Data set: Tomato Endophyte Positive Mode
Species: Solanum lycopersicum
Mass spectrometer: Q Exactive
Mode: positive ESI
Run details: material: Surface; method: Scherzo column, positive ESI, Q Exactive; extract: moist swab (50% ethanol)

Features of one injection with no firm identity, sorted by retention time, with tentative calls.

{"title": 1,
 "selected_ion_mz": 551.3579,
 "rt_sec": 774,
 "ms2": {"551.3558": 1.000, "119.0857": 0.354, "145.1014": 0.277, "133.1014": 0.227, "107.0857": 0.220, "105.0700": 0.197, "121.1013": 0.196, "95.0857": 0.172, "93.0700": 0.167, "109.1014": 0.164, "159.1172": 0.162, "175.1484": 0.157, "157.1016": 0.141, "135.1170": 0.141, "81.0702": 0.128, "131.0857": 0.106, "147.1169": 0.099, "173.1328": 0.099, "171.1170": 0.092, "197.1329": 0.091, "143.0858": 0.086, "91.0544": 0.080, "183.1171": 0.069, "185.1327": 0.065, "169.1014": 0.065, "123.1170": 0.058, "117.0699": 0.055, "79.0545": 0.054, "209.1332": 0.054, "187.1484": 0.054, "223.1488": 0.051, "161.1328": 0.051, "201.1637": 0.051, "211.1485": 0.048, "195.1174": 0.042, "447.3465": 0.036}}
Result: Best ion formula, uncertain: C29H52NaO8+. This ion alone may not settle the call. Confidence 0.55.

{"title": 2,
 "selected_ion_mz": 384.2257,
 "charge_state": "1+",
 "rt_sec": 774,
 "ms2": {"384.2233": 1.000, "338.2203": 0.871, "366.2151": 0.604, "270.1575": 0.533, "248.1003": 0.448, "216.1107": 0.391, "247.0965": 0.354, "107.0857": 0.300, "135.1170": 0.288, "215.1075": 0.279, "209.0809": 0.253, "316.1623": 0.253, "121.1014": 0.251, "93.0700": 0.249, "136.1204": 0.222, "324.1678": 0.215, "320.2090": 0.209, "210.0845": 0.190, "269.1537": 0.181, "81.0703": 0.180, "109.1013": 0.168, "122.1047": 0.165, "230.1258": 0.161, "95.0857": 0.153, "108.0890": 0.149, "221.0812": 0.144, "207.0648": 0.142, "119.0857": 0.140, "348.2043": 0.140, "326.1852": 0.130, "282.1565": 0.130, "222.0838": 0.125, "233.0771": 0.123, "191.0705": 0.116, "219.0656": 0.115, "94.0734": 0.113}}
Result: Candidate ion formulas, none certain: C20H31N3NaO3+, score 0.14. Precursor loses H2O to 366.2151, CH2O2 to 338.2203, CH2O2 + H2O to 320.2090, C5H8 to 316.1623. By mass alone: 135.1170 C10H15+, 121.1014 C9H13+, 119.0857 C9H11+, 109.1013 C8H13+, 107.0857 C8H11+, 95.0857 C7H11+, 93.0700 C7H9+, 81.0703 C6H9+.

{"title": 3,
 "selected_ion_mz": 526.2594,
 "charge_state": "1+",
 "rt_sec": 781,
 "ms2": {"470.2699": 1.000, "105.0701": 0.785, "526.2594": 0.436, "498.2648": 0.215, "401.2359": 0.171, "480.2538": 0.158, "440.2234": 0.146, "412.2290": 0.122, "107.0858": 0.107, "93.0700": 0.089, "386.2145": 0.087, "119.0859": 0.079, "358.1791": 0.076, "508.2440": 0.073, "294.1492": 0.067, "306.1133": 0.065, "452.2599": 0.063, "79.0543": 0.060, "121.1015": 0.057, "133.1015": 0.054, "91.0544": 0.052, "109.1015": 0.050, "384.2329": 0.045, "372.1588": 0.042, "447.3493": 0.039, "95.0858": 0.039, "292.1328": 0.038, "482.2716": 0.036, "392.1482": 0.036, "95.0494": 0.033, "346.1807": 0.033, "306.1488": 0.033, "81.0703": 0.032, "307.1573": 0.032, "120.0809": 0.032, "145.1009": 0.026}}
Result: Best ion formula, uncertain: C33H36NO5+. Confidence 0.55.

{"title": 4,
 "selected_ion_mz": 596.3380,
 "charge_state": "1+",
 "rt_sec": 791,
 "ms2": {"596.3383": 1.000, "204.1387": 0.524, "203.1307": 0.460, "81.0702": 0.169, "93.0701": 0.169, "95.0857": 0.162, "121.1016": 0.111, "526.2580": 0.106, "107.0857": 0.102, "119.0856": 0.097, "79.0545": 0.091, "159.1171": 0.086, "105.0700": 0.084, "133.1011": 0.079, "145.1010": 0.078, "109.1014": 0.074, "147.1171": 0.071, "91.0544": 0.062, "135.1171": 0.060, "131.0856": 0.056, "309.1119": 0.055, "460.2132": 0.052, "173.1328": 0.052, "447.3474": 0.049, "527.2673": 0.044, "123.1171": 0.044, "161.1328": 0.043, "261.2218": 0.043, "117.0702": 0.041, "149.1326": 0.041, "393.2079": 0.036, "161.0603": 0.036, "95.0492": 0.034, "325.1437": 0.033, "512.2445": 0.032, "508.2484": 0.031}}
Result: Candidate ion formulas, none certain: C38H46NO5+, score 0.41. By mass alone: 159.1171 C12H15+, 121.1016 C9H13+, 119.0856 C9H11+, 107.0857 C8H11+, 95.0857 C7H11+, 93.0701 C7H9+, 81.0702 C6H9+, 79.0545 C6H7+.

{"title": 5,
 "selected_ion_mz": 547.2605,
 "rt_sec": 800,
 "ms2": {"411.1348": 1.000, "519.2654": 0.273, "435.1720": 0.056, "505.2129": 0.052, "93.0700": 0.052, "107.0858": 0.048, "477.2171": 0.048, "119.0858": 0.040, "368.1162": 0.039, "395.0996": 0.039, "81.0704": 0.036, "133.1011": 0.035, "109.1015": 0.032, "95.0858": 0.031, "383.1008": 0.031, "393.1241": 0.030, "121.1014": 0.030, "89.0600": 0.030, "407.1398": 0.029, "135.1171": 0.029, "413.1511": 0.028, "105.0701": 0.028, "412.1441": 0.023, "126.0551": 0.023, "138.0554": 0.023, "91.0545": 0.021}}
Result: Precursor loses CO to 519.2654. By mass alone: 93.0700 C7H9+.

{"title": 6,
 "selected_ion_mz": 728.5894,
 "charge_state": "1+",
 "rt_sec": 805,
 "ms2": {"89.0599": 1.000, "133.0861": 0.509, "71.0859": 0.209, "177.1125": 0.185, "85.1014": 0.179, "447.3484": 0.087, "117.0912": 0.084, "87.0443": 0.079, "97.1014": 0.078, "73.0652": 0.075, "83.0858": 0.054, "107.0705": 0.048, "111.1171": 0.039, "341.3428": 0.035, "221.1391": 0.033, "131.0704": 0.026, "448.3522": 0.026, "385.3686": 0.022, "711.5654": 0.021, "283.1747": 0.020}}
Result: Assigned ions: 85.1014 C6H13+, 71.0859 C5H11+. [M+NH4]+ of C38H78O11; a weak lead is CCCCCCCCCCCCCCCCCCOCCOCCOCCOCCOCCOCCOCCOCCOCCOCCO or something close to it. Class: Organooxygen compounds. Confidence 0.52.
Ranked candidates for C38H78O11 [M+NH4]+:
  CCCCCCCCCCCCCCCCCCOCCOCCOCCOCCOCCOCCOCCOCCOCCOCCO: 0.52
  other: 0.48

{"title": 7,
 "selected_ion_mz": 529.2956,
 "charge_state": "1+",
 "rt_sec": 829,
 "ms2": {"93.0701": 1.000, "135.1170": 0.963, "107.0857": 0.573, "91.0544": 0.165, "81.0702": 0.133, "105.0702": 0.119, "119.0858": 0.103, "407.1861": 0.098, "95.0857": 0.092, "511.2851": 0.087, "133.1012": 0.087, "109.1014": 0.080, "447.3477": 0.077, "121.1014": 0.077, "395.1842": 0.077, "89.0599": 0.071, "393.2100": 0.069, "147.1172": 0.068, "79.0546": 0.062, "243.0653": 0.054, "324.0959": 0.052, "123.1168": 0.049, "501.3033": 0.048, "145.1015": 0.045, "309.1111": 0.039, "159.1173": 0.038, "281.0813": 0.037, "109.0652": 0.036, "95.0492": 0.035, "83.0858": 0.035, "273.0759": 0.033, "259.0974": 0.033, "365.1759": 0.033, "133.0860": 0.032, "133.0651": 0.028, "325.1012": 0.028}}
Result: Best ion formula, uncertain: C34H41O5+. Confidence 0.53.

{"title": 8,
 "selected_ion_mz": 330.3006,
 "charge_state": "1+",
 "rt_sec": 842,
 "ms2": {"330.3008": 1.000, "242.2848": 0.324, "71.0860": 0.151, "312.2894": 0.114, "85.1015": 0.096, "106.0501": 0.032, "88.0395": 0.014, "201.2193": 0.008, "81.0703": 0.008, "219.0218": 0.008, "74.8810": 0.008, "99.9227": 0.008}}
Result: [M+H]+ of C19H39NO3; a weak lead is N-hexadecyl-2,3-dihydroxypropanamide, CCCCCCCCCCCCCCCCNC(=O)C(O)CO or something close to it. Confidence 0.68.
Ranked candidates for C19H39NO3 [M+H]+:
  N-hexadecyl-2,3-dihydroxypropanamide, CCCCCCCCCCCCCCCCNC(=O)C(O)CO: 0.68
  other: 0.32

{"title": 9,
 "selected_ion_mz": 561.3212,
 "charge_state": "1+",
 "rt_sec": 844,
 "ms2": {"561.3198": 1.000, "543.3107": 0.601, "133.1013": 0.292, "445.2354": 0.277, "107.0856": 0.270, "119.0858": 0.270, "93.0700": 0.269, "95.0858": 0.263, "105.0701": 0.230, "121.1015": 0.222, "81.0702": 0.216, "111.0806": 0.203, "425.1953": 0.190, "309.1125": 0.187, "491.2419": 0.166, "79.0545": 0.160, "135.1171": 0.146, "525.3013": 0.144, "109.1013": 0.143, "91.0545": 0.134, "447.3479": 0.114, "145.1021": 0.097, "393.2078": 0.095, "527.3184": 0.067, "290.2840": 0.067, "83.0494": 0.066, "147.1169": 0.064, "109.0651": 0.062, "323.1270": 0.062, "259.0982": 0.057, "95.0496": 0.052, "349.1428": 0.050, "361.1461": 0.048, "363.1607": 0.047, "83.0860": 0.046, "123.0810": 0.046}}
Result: Best ion formula, uncertain: C35H45O6+. Confidence 0.50.

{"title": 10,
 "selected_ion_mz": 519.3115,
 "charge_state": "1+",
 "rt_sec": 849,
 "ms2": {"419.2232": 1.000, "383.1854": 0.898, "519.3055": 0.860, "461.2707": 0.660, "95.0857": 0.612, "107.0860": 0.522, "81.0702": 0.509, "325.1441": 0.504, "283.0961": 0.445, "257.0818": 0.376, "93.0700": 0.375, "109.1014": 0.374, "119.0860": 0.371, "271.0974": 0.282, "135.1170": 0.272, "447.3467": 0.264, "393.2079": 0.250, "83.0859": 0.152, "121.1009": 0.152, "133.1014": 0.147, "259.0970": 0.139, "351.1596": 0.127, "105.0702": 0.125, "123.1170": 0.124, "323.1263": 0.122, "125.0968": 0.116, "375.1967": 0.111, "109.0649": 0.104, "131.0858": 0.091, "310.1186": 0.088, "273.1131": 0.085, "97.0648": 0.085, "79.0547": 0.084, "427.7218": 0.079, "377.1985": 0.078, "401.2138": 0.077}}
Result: Candidate ion formulas, none certain: C33H43O5+, score 0.68. By mass alone: 135.1170 C10H15+, 119.0860 C9H11+, 109.1014 C8H13+, 107.0860 C8H11+, 95.0857 C7H11+, 93.0700 C7H9+, 83.0859 C6H11+, 81.0702 C6H9+.

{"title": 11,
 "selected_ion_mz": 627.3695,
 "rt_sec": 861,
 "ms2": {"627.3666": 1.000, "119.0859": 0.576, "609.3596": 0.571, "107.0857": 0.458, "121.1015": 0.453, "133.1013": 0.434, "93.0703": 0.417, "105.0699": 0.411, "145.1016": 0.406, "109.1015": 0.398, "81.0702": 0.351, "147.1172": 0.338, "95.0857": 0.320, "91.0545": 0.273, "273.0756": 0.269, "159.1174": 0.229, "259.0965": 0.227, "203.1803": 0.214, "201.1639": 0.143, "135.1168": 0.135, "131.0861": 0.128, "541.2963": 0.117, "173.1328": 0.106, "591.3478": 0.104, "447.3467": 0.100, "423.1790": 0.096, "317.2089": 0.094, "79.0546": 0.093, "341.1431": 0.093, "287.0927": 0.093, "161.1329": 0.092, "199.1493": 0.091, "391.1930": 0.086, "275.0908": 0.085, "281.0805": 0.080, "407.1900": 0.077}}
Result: Candidate ion formulas, none certain: C40H51O6+, score 0.55; C28H55N2O13+, score 0.39. Top candidate: [M+H]+ of C40H50O6. Precursor loses H2O to 609.3596, 2 H2O to 591.3478. By mass alone: 145.1016 C11H13+, 133.1013 C10H13+, 121.1015 C9H13+, 119.0859 C9H11+, 109.1015 C8H13+, 107.0857 C8H11+, 105.0699 C8H9+, 93.0703 C7H9+.

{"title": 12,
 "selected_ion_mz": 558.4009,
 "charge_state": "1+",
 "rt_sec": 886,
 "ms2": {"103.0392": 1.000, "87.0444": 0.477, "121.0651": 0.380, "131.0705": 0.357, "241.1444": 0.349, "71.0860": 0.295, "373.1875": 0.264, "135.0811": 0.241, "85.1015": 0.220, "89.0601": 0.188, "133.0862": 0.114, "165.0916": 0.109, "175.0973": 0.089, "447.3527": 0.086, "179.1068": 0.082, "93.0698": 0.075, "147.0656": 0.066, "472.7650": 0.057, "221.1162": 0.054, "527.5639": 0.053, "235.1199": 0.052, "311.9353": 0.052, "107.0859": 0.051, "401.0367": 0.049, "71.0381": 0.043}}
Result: Fragment formulas: 103.0392 C4H7O3+, 87.0444 C4H7O2+. [M+NH4]+ of C30H52O8; a weak lead is CCCCCCCCc1ccc(OCCOCCOCCOCCOCCOCC(=O)OC(C)(C)C)cc1 or something close to it. Confidence 0.50.

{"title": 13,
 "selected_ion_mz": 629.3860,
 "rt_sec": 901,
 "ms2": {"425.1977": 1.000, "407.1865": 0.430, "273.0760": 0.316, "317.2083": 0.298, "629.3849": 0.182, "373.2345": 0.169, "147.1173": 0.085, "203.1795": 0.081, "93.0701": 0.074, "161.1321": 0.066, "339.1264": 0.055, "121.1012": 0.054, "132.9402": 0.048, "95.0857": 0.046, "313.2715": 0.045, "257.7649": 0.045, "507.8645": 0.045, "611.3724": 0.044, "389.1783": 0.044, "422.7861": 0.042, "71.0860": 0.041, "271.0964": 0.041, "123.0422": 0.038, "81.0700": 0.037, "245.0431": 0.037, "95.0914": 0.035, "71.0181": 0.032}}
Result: By mass alone: 161.1321 C12H17+, 147.1173 C11H15+, 121.1012 C9H13+, 93.0701 C7H9+.

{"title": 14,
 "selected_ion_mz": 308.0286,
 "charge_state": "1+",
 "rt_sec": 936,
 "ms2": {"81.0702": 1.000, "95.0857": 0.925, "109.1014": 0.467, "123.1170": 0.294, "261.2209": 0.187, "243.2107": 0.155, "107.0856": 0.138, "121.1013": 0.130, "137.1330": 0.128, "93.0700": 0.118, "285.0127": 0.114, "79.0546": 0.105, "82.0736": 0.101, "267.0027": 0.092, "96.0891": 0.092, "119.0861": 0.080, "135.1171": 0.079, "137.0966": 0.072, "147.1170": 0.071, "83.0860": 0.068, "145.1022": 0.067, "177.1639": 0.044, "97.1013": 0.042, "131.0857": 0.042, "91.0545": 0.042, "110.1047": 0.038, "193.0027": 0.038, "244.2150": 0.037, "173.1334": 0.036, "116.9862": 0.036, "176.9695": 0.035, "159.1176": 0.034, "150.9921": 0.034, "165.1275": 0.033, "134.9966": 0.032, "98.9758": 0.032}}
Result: Candidate ion formulas, none certain: C14H15BrNO2+, score 0.35. By mass alone: 107.0856 C8H11+, 95.0857 C7H11+, 93.0700 C7H9+, 83.0860 C6H11+, 81.0702 C6H9+, 79.0546 C6H7+.
